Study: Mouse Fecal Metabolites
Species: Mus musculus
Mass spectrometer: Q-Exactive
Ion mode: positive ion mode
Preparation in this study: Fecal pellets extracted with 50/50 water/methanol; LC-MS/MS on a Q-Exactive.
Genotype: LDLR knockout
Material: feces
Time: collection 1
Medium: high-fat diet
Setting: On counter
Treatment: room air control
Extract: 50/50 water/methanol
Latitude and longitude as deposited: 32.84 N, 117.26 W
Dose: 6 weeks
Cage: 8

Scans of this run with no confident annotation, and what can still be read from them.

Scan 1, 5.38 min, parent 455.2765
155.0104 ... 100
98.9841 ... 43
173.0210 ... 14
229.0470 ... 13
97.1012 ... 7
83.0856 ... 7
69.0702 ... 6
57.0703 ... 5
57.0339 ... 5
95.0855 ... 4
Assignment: Tentatively the lipid LPG O-15:1 (C21H43O8P, [M+H]+). Confidence 0.50.
Fragment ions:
- 57.0339: C3H5O+
- 57.0703: C4H9+
- 69.0702: C5H9+
- 83.0856: C6H11+
- 95.0855: C7H11+
- 97.1012: C7H13+
- 98.9841: H4O4P+
- 155.0104: C3H8O5P+
- 173.0210: C3H10O6P+
- 229.0470: C6H14O7P+

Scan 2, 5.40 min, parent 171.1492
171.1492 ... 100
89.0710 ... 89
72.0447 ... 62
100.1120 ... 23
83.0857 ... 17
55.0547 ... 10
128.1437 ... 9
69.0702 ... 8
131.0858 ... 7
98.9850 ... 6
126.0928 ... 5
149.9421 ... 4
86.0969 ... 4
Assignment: Tentatively 3-Cyclohexyl-1,1-dimethylurea, CN(C)C(=O)NC1CCCCC1 (C9H18N2O, [M+H]+). Confidence 0.63.
Fragment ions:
- 55.0547: C4H7+
- 69.0702: C5H9+
- 72.0447: C3H6NO+
- 83.0857: C6H11+
- 86.0969: C5H12N+
- 89.0710: C3H9N2O+
- 100.1120: C6H14N+
- 128.1437: C8H18N+
- 171.1492: C9H19N2O+ (precursor)
Possible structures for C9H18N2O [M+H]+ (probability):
- 3-Cyclohexyl-1,1-dimethylurea, CN(C)C(=O)NC1CCCCC1: 63%
- not listed: 37%

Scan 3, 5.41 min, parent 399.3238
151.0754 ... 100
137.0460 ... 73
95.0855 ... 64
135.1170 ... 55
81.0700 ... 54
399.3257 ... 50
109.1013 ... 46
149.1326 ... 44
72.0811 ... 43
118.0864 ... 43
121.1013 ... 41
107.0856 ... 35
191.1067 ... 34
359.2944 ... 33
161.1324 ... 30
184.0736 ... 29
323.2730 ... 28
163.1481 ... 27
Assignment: Ion formula probably C27H43O2+. A better scan would help confirm this. Confidence 0.78.
Fragment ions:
- 81.0700: C6H9+
- 95.0855: C7H11+
- 107.0856: C8H11+
- 109.1013: C8H13+
- 121.1013: C9H13+
- 135.1170: C10H15+
- 149.1326: C11H17+
- 151.0754: C9H11O2+
- 161.1324: C12H17+
- 163.1481: C12H19+
- 191.1067: C12H15O2+
- 323.2730: C24H35+
- 359.2944: C24H39O2+
- 399.3257: C27H43O2+ (precursor)

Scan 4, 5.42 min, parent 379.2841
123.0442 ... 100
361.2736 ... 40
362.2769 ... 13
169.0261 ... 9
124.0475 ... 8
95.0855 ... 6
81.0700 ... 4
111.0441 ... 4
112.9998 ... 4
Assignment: Ion formula probably C23H39O4+. A better scan would help confirm this. Confidence 0.78.
Fragment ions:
- 81.0700: C6H9+
- 95.0855: C7H11+
- 111.0441: C6H7O2+
- 123.0442: C7H7O2+
- 361.2736: C23H37O3+

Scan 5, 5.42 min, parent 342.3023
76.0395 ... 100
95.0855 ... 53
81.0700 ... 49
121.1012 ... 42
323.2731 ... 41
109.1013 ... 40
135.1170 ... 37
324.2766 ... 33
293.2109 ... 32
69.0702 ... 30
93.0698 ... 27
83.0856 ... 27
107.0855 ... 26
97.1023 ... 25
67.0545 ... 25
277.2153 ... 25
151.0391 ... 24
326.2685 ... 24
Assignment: [M+H]+ of C20H39NO3; a weak lead is N-octadecanoyl-glycine, CCCCCCCCCCCCCCCCCC(=O)NCC(=O)O or something close to it. Confidence 0.57.
Fragment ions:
- 67.0545: C5H7+
- 69.0702: C5H9+
- 76.0395: C2H6NO2+
- 81.0700: C6H9+
- 83.0856: C6H11+
- 93.0698: C7H9+
- 95.0855: C7H11+
- 97.1023: C7H13+
- 107.0855: C8H11+
- 109.1013: C8H13+
- 121.1012: C9H13+
- 135.1170: C10H15+
- 326.2685: C19H36NO3+
Possible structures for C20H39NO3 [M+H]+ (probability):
- N-octadecanoyl-glycine, CCCCCCCCCCCCCCCCCC(=O)NCC(=O)O: 13%
- not listed: 87%

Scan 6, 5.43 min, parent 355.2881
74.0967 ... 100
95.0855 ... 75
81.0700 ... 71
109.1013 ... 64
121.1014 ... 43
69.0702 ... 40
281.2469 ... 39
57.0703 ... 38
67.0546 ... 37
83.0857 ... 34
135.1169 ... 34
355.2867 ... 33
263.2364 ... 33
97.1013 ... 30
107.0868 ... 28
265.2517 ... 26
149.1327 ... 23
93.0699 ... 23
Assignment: Ion formula probably C21H39O4+. Confidence 0.80.
Fragment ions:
- 57.0703: C4H9+
- 67.0546: C5H7+
- 69.0702: C5H9+
- 81.0700: C6H9+
- 83.0857: C6H11+
- 93.0699: C7H9+
- 95.0855: C7H11+
- 97.1013: C7H13+
- 107.0868: C8H11+
- 109.1013: C8H13+
- 121.1014: C9H13+
- 135.1169: C10H15+
- 149.1327: C11H17+
- 263.2364: C18H31O+
- 265.2517: C18H33O+
- 281.2469: C18H33O2+
- 355.2867: C21H39O4+ (precursor)

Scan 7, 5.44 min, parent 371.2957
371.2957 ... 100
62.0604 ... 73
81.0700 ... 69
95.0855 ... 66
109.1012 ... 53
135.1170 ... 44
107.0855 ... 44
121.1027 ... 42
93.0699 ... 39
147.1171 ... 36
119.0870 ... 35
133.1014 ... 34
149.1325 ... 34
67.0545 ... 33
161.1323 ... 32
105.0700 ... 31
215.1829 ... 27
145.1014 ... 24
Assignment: Ion formula C25H39O2+; adduct and structure open. Confidence 0.97.
Fragment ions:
- 67.0545: C5H7+
- 81.0700: C6H9+
- 93.0699: C7H9+
- 95.0855: C7H11+
- 105.0700: C8H9+
- 107.0855: C8H11+
- 109.1012: C8H13+
- 133.1014: C10H13+
- 135.1170: C10H15+
- 145.1014: C11H13+
- 147.1171: C11H15+
- 149.1325: C11H17+
- 161.1323: C12H17+
- 371.2957: C25H39O2+ (precursor)

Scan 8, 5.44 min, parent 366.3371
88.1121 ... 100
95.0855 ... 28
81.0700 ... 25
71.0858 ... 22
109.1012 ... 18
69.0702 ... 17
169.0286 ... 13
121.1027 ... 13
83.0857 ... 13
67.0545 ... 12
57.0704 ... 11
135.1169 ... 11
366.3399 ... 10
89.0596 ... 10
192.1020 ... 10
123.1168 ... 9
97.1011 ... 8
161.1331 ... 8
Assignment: C23H44NO2+; most likely C23H43NO2 as [M+H]+. No structure assigned. Confidence 0.83.
Fragment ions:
- 57.0704: C4H9+
- 67.0545: C5H7+
- 69.0702: C5H9+
- 71.0858: C5H11+
- 81.0700: C6H9+
- 83.0857: C6H11+
- 88.1121: C5H14N+
- 95.0855: C7H11+
- 97.1011: C7H13+
- 109.1012: C8H13+
- 123.1168: C9H15+
- 135.1169: C10H15+
- 161.1331: C12H17+
- 366.3399: C23H44NO2+ (precursor)
Possible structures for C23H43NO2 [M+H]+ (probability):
- N-pentyl-11-[(2S,3R)-3-pentyloxiran-2-yl]undec-9-enamide, CCCCCNC(=O)CCCCCCCC=CCC1OC1CCCCC: 23%
- not listed: 77%
